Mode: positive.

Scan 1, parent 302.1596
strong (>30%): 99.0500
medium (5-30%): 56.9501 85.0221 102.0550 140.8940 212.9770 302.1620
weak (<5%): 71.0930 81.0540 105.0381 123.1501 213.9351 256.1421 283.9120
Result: Composition C14H24NO6+; not identified further. This scan alone may not settle the call. Much of the strong signal is not assigned to this ion. RT 56.4 min.

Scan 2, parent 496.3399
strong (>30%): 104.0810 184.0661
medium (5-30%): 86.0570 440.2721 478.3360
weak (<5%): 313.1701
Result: Tentative composition C24H51NO7P+. This scan alone may not settle the call. RT 56.4 min.

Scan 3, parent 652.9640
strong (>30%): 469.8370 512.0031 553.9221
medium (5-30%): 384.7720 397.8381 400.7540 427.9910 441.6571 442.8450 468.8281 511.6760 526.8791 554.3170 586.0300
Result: Likely inorganic or metal-containing ion. RT 56.4 min.

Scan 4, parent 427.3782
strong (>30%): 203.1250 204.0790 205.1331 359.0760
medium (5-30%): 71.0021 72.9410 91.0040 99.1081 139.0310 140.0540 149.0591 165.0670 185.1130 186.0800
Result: Tentative composition C26H51O4+. Much of the strong signal is not assigned to this ion. RT 56.4 min.

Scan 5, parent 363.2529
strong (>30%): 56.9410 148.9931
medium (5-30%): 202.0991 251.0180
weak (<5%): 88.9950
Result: Composition C22H35O4+; not identified further. This scan alone may not settle the call. Much of the strong signal is not assigned to this ion. RT 56.4 min.

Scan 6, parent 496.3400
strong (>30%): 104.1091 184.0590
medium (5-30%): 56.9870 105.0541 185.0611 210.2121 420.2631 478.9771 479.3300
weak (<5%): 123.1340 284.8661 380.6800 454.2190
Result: Tentative composition C24H51NO7P+. Class: Glycerophospholipids. RT 56.4 min.
Annotated peaks: 184.0590 = C8H10NO4+; 105.0541 = C4H9O3+

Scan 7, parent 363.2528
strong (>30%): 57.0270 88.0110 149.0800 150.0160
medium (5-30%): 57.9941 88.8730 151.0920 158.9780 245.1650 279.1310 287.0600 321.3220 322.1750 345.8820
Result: Tentative composition C22H35O4+. Much of the strong signal is not assigned to this ion. RT 56.4 min.

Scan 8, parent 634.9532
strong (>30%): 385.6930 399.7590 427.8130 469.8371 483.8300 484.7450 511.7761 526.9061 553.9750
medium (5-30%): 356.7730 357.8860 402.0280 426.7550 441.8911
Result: Likely inorganic or metal-containing ion. RT 56.4 min.

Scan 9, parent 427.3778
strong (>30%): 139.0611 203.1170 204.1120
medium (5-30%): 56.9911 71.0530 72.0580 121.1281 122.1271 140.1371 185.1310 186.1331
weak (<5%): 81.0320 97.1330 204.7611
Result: Tentative composition C26H51O4+. This scan alone may not settle the call. Much of the strong signal is not assigned to this ion. RT 56.3 min.

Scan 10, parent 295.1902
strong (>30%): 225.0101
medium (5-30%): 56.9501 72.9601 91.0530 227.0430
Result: Likely siloxane background ion. This scan alone may not settle the call. RT 56.4 min.

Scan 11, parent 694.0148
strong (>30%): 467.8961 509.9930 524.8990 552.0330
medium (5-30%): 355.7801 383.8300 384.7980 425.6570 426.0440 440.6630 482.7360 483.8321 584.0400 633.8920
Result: Likely inorganic or metal-containing ion. RT 56.4 min.

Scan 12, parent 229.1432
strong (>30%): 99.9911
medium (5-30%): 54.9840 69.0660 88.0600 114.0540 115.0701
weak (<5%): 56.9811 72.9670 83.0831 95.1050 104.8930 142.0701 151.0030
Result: Tentative composition C12H21O4+. This ion alone may not settle the call. Much of the strong signal is not assigned to this ion. RT 56.4 min.

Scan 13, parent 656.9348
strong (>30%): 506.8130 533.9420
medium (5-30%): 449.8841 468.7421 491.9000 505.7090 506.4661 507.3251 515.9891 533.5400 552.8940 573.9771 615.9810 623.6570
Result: Likely inorganic or metal-containing ion. RT 56.4 min.

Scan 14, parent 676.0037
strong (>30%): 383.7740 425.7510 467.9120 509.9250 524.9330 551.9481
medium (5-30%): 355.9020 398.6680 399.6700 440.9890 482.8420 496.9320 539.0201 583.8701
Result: Likely inorganic or metal-containing ion. RT 56.4 min.

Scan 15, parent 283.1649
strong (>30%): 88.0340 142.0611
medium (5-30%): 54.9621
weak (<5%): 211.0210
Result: Tentative composition C14H23N2O4+. This scan alone may not settle the call. RT 56.3 min.
Possible structures for C7H11NO2 [2M+H]+ (probability): 1-morpholin-4-ylprop-2-en-1-one, C=CC(=O)N1CCOCC1: 0.24; something else: 0.76

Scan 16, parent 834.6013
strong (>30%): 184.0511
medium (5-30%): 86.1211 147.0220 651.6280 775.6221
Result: Probably PC 40:6, C48H84NO8P, as [M+H]+. This scan alone may not settle the call. RT 56.4 min.

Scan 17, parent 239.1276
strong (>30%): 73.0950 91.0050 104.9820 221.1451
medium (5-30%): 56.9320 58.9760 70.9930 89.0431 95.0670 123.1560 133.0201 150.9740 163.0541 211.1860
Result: Tentative composition C13H19O4+. This scan alone may not settle the call. Much of the strong signal is not assigned to this ion. RT 56.4 min.

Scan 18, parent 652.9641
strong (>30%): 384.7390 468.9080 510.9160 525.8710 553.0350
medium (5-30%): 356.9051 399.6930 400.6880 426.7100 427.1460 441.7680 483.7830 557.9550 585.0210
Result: Likely inorganic or metal-containing ion. RT 56.4 min.

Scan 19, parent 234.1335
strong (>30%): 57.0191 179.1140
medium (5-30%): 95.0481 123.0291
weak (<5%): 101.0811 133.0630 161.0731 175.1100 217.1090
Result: Tentative composition C10H20NO5+. RT 56.4 min.
Annotated peaks: 123.0291 = C3H7O5+; 95.0481 = C6H7O+

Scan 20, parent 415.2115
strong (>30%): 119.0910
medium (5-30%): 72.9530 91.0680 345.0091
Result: Tentative composition C24H31O6+. This scan alone may not settle the call. RT 56.4 min.

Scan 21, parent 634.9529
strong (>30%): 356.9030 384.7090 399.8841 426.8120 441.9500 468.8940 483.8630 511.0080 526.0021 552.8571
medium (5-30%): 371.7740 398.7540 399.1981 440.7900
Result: Likely inorganic or metal-containing ion. RT 56.4 min.

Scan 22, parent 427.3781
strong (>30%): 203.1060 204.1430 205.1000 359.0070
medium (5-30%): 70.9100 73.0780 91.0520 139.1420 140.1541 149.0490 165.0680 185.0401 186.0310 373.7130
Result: Tentative composition C26H51O4+. This scan alone may not settle the call. Much of the strong signal is not assigned to this ion. RT 56.4 min.

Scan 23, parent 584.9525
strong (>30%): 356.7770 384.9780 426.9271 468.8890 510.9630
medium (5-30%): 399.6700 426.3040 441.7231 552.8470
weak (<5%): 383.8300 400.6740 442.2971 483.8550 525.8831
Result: Likely inorganic or metal-containing ion. RT 56.4 min.

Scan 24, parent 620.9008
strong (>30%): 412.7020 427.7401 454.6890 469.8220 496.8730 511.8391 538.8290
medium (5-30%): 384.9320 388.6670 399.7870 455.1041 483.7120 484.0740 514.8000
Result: Likely inorganic or metal-containing ion. RT 56.4 min.

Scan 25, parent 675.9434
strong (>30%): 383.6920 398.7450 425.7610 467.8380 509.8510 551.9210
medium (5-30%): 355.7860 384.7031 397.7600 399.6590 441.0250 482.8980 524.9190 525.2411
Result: Likely inorganic or metal-containing ion. RT 56.4 min.

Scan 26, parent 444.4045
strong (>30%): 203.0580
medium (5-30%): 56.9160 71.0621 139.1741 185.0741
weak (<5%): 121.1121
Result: Composition C26H54NO4+; not identified further. This scan alone may not settle the call. RT 56.4 min.

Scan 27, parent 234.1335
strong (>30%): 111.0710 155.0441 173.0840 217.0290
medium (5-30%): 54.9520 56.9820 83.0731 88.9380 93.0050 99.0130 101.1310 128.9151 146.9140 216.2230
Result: Tentative composition C10H20NO5+. Much of the strong signal is not assigned to this ion. RT 56.4 min.

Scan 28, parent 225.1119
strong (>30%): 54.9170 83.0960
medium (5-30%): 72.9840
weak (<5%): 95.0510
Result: Composition C12H17O4+; not identified further. This scan alone may not settle the call. Much of the strong signal is not assigned to this ion. RT 56.4 min.

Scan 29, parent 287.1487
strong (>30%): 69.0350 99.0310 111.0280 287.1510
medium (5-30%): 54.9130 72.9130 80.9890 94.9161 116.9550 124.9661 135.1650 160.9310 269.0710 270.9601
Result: No confident match or formula. RT 56.4 min.

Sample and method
Organism: Homo sapiens
Mass spectrometer: Orbitrap Eclipse
Study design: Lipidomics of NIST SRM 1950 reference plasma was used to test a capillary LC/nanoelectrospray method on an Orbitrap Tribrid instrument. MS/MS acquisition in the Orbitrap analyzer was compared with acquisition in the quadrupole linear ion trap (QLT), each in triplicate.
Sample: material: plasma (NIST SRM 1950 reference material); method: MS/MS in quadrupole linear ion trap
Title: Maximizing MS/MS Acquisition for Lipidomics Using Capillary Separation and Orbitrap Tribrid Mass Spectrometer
